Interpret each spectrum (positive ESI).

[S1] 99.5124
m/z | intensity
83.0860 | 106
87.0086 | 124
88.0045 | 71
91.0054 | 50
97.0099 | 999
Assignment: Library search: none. No formula scored well. Retention time: 706 s.

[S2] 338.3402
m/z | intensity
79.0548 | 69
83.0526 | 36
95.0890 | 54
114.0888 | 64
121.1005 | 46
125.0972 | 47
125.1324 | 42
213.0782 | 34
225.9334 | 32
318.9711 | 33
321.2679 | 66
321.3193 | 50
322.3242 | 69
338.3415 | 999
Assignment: Composition C22H44NO+; not identified further. This scan alone may not settle the call. Retention time: 710 s.

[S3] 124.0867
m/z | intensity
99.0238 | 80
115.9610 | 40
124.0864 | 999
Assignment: Best ion formula, uncertain: C6H10N3+. This scan alone may not settle the call. Retention time: 689 s.

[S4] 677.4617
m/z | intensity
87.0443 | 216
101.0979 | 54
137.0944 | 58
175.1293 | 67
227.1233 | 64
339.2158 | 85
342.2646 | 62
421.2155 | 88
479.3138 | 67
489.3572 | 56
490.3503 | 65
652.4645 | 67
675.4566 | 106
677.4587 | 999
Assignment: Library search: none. No formula scored well. Small ions: 87.0443 C4H7O2+. Retention time: 695 s.

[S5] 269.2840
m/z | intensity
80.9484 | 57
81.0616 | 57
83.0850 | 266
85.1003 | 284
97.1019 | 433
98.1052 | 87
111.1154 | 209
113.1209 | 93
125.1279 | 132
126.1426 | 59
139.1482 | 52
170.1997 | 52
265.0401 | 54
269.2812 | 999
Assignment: Likely formula C18H36O ([M+H]+, ion C18H37O+). This scan alone may not settle the call. (p = 0.83). Retention time: 699 s.
Fragment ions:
- 83.0850 C6H11+
- 85.1003 C6H13+
- 97.1019 C7H13+
- 111.1154 C8H15+
- 139.1482 C10H19+
- 269.2812 C18H37O+ precursor

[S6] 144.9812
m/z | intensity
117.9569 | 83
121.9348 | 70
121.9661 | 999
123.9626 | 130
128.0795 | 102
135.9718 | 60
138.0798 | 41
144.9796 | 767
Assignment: Reads as inorganic or metal-containing ion. (p = 0.80). Retention time: 689 s.

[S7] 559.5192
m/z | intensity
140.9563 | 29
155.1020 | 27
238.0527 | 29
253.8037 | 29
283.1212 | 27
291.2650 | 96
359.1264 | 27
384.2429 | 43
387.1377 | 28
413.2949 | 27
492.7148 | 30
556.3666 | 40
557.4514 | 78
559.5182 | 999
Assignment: Composition C34H68N2NaO2+; not identified further. This ion alone may not settle the call. Retention time: 693 s.

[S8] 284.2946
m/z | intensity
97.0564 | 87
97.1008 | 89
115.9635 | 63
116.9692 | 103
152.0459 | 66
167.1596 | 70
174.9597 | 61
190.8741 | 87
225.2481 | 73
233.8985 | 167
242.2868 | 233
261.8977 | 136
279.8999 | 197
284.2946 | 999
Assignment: Best ion formula, uncertain: C18H38NO+. Retention time: 691 s.

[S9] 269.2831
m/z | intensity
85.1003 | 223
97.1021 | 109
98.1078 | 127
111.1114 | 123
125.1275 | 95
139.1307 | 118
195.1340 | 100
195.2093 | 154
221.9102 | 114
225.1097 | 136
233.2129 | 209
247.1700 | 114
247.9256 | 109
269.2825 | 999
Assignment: A weak lead: FOH 18:1, C18H36O, [M+H]+. Retention time: 686 s.

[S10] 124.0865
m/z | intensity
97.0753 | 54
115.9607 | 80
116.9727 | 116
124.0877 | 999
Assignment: Composition C6H10N3+; not identified further. This scan alone may not settle the call. Retention time: 692 s.

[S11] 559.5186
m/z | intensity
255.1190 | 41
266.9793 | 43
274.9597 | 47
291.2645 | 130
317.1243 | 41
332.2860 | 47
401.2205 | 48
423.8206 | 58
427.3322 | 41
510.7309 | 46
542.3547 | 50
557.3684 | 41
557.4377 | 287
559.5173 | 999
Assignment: Composition C34H68N2NaO2+; not identified further. This ion alone may not settle the call. Retention time: 694 s.

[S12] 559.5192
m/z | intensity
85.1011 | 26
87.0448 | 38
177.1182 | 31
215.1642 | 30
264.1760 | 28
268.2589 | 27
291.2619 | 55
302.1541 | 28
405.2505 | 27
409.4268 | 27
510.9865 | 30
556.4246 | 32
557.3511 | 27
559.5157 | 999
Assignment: Composition C34H68N2NaO2+; not identified further. This ion alone may not settle the call. Retention time: 690 s.

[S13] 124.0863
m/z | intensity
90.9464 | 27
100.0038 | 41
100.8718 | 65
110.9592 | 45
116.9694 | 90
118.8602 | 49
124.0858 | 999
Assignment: Composition C6H10N3+; not identified further. This scan alone may not settle the call. Retention time: 685 s.

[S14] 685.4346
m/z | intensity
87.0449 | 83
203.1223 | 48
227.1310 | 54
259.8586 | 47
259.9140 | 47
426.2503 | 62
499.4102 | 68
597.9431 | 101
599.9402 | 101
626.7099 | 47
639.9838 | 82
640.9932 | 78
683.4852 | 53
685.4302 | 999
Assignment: Best ion formula, uncertain: C42H63NaO4P+. This ion alone may not settle the call. Retention time: 708 s.

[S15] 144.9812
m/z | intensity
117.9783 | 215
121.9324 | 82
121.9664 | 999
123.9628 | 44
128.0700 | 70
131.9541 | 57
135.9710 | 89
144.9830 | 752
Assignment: Reads as inorganic or metal-containing ion. (p = 0.80). Retention time: 688 s.

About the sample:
MS platform: maXis
Study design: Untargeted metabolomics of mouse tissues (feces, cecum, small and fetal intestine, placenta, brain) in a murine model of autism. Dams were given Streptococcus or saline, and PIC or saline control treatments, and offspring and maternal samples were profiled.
Run details: run type: blank
Study: CalTech murine model autism study
Keywords: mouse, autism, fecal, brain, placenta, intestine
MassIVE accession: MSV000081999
